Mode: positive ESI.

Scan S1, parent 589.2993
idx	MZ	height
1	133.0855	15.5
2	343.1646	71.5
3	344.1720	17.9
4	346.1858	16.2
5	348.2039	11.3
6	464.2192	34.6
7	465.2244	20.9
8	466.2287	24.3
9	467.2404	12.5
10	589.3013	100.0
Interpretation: [M+H]+ of C33H40N4O6; best candidate, uncertain: C=CC1=C(C)C(CC2=NC(=Cc3[nH]c(CC4NC(=O)C(C)=C4CC)c(C)c3CCC(=O)O)C(CCC(=O)O)=C2C)NC1=O. Likely class: Tetrapyrroles and derivatives. This scan alone may not settle the call. It comes off at 4.0 min.
Possible structures for C33H40N4O6 [M+H]+ (probability): C=CC1=C(C)C(CC2=NC(=Cc3[nH]c(CC4NC(=O)C(C)=C4CC)c(C)c3CCC(=O)O)C(CCC(=O)O)=C2C)NC1=O, p=0.55; something else, p=0.45
Annotated peaks: m/z 589.3013 C33H41N4O6+ precursor; m/z 467.2404 C28H35O6+; m/z 465.2244 C28H33O6+; m/z 343.1646 C19H23N2O4+

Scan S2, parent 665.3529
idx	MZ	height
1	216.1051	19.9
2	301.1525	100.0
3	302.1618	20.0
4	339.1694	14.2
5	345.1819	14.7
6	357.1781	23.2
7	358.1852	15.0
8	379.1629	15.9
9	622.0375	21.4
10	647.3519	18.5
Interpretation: [M+H]+ of C37H44N8O4; best candidate, uncertain: Fenebrutinib, CC1CN(C2COC2)CCN1c1ccc(Nc2cc(-c3ccnc(N4CCn5c(cc6c5CC(C)(C)C6)C4=O)c3CO)cn(C)c2=O)nc1. It comes off at 4.1 min.
Possible structures for C37H44N8O4 [M+H]+ (probability): Fenebrutinib, CC1CN(C2COC2)CCN1c1ccc(Nc2cc(-c3ccnc(N4CCn5c(cc6c5CC(C)(C)C6)C4=O)c3CO)cn(C)c2=O)nc1, p=0.56; something else, p=0.44
Annotated peaks: m/z 358.1852 C18H24N5O3+; m/z 357.1781 C16H21N8O2+; m/z 302.1618 C15H20N5O2+

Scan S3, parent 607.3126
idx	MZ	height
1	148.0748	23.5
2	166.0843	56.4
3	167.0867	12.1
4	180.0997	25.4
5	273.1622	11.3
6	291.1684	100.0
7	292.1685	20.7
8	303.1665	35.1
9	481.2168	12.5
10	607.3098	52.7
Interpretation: Tentative composition C33H43N4O7+. It comes off at 4.1 min.
Possible structures for C33H42N4O7 [M+H]+ (probability): C=CC1=C(CO)C(Cc2[nH]c(Cc3[nH]c(C=C4NC(=O)C(C)C4CC)c(C)c3CCC(=O)O)c(CCC(=O)O)c2C)NC1=O, p=0.05; CCC1C(=Cc2[nH]c(Cc3[nH]c(CC4NC(=O)C(C=CO)=C4C)c(C)c3CCC(=O)O)c(CCC(=O)O)c2C)NC(=O)C1C, p=0.04; COC(=O)C1=C(C)NC(C)=C(C(=O)OC)C1c1cccc(NC(=O)NCCCN2CCC(O)(c3cccc(OC)c3)CC2)c1, p=0.04; something else, p=0.87
Annotated peaks: m/z 303.1665 C12H23N4O5+; m/z 292.1685 C20H22NO+; m/z 273.1622 C21H21+; m/z 148.0748 C9H10NO+

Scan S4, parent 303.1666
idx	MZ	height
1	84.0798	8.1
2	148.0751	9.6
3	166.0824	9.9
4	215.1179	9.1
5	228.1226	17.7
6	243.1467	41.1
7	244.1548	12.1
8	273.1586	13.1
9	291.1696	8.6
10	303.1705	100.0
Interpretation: Losses from the precursor: C2H4O2 to 243.1467. Fragments with one fitting formula: 84.0798 C5H10N+. Often a marker: 84.0798 (lysine or pipecolate immonium); isomers are possible. It comes off at 4.1 min.

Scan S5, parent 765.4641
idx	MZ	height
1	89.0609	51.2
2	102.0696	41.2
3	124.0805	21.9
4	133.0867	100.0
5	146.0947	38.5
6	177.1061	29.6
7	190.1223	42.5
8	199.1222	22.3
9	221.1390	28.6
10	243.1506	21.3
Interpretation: Fragments with one fitting formula: 133.0867 C6H13O3+, 89.0609 C4H9O2+. Often a marker: 133.0867 (polyethylene glycol unit), 89.0609 (polyethylene glycol unit); isomers are possible. It comes off at 4.2 min.

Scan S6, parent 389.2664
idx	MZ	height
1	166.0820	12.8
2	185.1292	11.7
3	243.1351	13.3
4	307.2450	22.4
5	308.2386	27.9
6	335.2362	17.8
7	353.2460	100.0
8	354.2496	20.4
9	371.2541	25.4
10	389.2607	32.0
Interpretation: Composition C24H37O4+; not identified further. This scan alone may not settle the call. It comes off at 4.2 min.

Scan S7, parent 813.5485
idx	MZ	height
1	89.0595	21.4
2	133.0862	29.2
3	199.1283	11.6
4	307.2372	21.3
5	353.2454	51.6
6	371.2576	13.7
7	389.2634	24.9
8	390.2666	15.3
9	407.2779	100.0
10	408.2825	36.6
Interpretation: Tentative composition C48H77O10+. It comes off at 4.2 min.
Annotated peaks: m/z 407.2779 C24H39O5+; m/z 371.2576 C24H35O3+; m/z 353.2454 C24H33O2+

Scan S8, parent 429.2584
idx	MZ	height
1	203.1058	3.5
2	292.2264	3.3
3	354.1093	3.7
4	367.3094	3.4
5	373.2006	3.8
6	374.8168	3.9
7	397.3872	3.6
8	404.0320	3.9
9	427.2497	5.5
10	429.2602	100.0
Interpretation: Tentative composition C24H38NaO5+. This scan alone may not settle the call. It comes off at 4.3 min.

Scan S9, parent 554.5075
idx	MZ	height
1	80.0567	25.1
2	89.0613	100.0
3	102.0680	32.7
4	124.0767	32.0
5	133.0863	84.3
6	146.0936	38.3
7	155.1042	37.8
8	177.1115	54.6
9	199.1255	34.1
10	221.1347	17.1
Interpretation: Fragments with one fitting formula: 124.0767 C7H10NO+. It comes off at 4.3 min.

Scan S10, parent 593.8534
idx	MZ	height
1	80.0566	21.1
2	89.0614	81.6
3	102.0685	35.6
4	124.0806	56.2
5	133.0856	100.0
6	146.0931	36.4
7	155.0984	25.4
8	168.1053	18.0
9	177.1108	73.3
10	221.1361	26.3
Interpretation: Unknown. It comes off at 4.3 min.

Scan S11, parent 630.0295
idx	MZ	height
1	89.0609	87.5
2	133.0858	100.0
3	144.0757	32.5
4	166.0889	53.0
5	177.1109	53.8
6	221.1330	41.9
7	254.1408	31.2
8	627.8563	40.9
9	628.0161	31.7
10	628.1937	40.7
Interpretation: Fragments with one fitting formula: 144.0757 C5H10N3O2+, 89.0609 C4H9O2+. Often a marker: 89.0609 (polyethylene glycol unit); isomers are possible. It comes off at 4.3 min.

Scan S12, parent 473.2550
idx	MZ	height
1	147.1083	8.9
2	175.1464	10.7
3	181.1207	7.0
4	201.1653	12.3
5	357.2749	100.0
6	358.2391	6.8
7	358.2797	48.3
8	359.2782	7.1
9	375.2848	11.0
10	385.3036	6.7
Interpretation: Ion C24H41O7S+, likely [M+H]+ of C24H40O7S; structure open. Some main peaks are unassigned, so the spectrum may be mixed. It comes off at 4.4 min.

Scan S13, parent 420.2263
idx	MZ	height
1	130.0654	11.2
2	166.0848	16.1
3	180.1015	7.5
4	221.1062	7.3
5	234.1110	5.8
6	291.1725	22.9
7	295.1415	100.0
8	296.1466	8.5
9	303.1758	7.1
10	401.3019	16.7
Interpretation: Tentative composition C25H30N3O3+. This scan alone may not settle the call. It comes off at 4.4 min.

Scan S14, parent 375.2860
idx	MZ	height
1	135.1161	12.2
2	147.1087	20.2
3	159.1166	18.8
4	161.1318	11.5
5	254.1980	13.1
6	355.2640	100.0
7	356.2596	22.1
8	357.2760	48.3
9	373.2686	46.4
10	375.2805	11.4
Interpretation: Losses from the precursor: H2O to 357.2760. Fragments with one fitting formula: 159.1166 C12H15+. It comes off at 4.4 min.

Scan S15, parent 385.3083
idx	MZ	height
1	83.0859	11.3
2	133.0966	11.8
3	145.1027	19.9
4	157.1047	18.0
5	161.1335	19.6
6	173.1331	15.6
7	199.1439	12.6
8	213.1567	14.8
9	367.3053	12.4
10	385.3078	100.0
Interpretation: Composition C26H41O2+; not identified further. This scan alone may not settle the call. It comes off at 4.4 min.

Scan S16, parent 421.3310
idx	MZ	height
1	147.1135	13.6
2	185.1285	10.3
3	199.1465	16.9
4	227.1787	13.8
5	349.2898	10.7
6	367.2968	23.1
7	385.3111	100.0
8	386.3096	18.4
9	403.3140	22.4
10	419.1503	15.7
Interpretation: [M+H]+ of C26H44O4; a weak lead is Obeticholic acid, CCC1C(O)C2C3CCC(C(C)CCC(=O)O)C3(C)CCC2C2(C)CCC(O)CC12 or something close to it. It comes off at 4.4 min.
Possible structures for C26H44O4 [M+H]+ (probability): Obeticholic acid, CCC1C(O)C2C3CCC(C(C)CCC(=O)O)C3(C)CCC2C2(C)CCC(O)CC12, p=0.20; COC(=O)CCC(C)C1CCC2C3C(CCC12C)C1(C)CCC(O)CC1CC3(C)O, p=0.12; CCC1(O)CC2CC(O)CCC2(C)C2CCC3(C)C(C(C)CCC(=O)O)CCC3C21, p=0.10; CCC1C(O)C2C3CCC(C(C)CCC(=O)O)C3C(C)CC2C2(C)CCC(O)CC12, p=0.07; something else, p=0.51
Annotated peaks: m/z 385.3111 C26H41O2+; m/z 367.2968 C26H39O+; m/z 349.2898 C26H37+; m/z 227.1787 C17H23+

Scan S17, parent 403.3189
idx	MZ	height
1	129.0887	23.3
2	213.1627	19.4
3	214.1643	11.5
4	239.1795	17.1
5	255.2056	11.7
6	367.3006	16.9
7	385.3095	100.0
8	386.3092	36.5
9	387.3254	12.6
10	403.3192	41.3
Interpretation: Tentative composition C26H43O3+. It comes off at 4.4 min.

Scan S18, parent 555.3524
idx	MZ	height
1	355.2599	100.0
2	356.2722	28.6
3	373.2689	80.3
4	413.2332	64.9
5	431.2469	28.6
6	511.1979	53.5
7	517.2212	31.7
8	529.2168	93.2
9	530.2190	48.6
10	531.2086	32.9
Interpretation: Tentative composition C30H51O9+. This scan alone may not settle the call. Some main peaks are unassigned, so the spectrum may be mixed. It comes off at 4.5 min.

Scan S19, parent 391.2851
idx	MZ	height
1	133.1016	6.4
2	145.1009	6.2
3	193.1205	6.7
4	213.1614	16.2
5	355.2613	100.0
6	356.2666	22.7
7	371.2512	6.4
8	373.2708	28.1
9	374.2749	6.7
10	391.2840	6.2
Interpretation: Composition C24H39O4+; not identified further. This scan alone may not settle the call. It comes off at 4.5 min.
Annotated peaks: m/z 391.2840 C24H39O4+ precursor; m/z 355.2613 C24H35O2+; m/z 145.1009 C11H13+; m/z 133.1016 C10H13+

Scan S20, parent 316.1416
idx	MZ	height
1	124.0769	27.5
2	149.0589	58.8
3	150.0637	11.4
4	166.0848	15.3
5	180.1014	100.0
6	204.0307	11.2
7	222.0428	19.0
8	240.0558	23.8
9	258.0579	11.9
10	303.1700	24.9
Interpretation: Fragments with one fitting formula: 124.0769 C7H10NO+. It comes off at 4.6 min.

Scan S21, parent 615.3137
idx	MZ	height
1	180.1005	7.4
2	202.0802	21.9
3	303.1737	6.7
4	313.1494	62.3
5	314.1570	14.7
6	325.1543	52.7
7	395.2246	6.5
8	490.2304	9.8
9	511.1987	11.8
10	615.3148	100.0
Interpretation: [M+Na]+ of C33H44N4O6; best candidate, uncertain: Urobilinogen, CCC1=C(C)C(Cc2[nH]c(Cc3[nH]c(CC4NC(=O)C(C)=C4CC)c(C)c3CCC(=O)O)c(CCC(=O)O)c2C)NC1=O. It comes off at 4.7 min.
Possible structures for C33H44N4O6 [M+Na]+ (probability): Urobilinogen, CCC1=C(C)C(Cc2[nH]c(Cc3[nH]c(CC4NC(=O)C(C)=C4CC)c(C)c3CCC(=O)O)c(CCC(=O)O)c2C)NC1=O, p=0.60; CCC1=C(C)C(Cc2[nH]c(Cc3[nH]c(CC4NC(=O)C(CC)=C4C)c(C)c3CCC(=O)O)c(CCC(=O)O)c2C)NC1=O, p=0.09; something else, p=0.31
Annotated peaks: m/z 615.3148 C33H44N4NaO6+ precursor; m/z 314.1570 C13H25NNaO6+; m/z 202.0802 C5H13N3NaO4+

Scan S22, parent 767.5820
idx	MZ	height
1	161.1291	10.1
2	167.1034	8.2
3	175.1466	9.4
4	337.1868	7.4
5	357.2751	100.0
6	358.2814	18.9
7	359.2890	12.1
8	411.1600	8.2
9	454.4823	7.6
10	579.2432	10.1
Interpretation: Ion C48H79O7+, likely [M+H]+ of C48H78O7; structure open. Some main peaks are unassigned, so the spectrum may be mixed. It comes off at 4.7 min.

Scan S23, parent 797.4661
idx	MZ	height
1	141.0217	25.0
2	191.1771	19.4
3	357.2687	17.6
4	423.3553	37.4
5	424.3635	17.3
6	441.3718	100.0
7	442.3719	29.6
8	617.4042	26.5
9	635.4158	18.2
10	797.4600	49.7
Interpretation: Composition C42H69O14+; not identified further. This scan alone may not settle the call. It comes off at 4.7 min.

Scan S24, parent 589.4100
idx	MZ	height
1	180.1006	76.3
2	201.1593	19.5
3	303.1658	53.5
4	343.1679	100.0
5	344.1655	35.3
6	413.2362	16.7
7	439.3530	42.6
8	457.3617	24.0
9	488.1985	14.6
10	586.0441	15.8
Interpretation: Tentative composition C35H57O7+. This scan alone may not settle the call. Some main peaks are unassigned, so the spectrum may be mixed. It comes off at 4.8 min.

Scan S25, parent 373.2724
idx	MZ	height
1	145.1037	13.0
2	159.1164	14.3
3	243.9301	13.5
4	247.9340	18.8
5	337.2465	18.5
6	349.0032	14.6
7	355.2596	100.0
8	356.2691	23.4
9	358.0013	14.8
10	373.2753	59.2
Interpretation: Tentative composition C24H37O3+. It comes off at 4.9 min.

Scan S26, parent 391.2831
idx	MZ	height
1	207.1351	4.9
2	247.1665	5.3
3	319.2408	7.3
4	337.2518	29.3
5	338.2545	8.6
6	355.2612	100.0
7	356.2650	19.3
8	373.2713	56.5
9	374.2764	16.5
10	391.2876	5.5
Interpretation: [M+H]+ of C24H38O4; best candidate, uncertain: 12-Ketolithocholic acid, CC(CCC(=O)O)C1CCC2C3CCC4CC(O)CCC4(C)C3CC(=O)C12C. It comes off at 4.9 min.
Possible structures for C24H38O4 [M+H]+ (probability): 12-Ketolithocholic acid, CC(CCC(=O)O)C1CCC2C3CCC4CC(O)CCC4(C)C3CC(=O)C12C, p=0.57; CC(CCC(=O)O)C1CCC2C3CCC4CCCCC4(C)C3C(=O)C(O)C12C, p=0.07; 3beta-Hydroxy-11-oxo-5beta-cholan-24-oic Acid, CC(CCC(=O)O)C1CCC2C3CCC4CC(O)CCC4(C)C3C(=O)CC12C, p=0.04; 3a,7k-chenodeoxy-cholic-acid, CC(CCC(=O)O)C1CCC2C3C(=O)CC4CC(O)CCC4(C)C3CCC12C, p=0.04; 7beta-Hydroxy-12-oxo-5beta-cholan-24-oic Acid, CC(CCC(=O)O)C1CCC2C3C(O)CC4CCCCC4(C)C3CC(=O)C12C, p=0.04; something else, p=0.24
Annotated peaks: m/z 391.2876 C24H39O4+ precursor; m/z 373.2713 C24H37O3+; m/z 355.2612 C24H35O2+; m/z 337.2518 C24H33O+; m/z 319.2408 C24H31+

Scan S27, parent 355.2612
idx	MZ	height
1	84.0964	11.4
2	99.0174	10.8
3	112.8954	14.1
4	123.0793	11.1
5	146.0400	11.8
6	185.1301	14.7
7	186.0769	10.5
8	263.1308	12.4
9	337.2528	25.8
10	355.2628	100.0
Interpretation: Tentative composition C24H35O2+. This scan alone may not settle the call. It comes off at 4.9 min.

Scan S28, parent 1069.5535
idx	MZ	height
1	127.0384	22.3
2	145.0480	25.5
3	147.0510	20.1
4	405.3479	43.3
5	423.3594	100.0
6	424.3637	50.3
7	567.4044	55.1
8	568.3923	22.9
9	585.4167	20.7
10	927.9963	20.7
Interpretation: [M+H]+ of C54H84O21; probably Soyasaponin bg, CC1=C(O)C(=O)CC(OC2CC(C)(C)CC3C4=CCC5C6(C)CCC(OC7OC(C(=O)O)C(O)C(O)C7OC7OC(CO)C(O)C(O)C7OC7OC(C)C(O)C(O)C7O)C(C)(CO)C6CCC5(C)C4(C)CCC23C)O1 or a near isomer. It comes off at 4.9 min.

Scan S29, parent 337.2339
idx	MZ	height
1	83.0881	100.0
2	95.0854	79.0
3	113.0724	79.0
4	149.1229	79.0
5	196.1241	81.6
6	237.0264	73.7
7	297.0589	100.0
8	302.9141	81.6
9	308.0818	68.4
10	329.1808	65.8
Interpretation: Tentative composition C18H34NaO4+. Another ion of the same compound would help confirm this. It comes off at 5.1 min.

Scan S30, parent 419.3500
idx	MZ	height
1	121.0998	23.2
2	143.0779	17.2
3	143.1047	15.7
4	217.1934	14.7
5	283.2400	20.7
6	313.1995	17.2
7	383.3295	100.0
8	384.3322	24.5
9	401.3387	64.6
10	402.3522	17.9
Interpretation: Tentative composition C27H47O3+. It comes off at 5.2 min.

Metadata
Source: Homo sapiens
MS platform: impact
Extract: ethanol-water (9:1)
Method: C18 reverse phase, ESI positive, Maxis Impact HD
Time: day 18
Material: feces
Clinical group: healthy
Dataset: Malawi Legume Study
MassIVE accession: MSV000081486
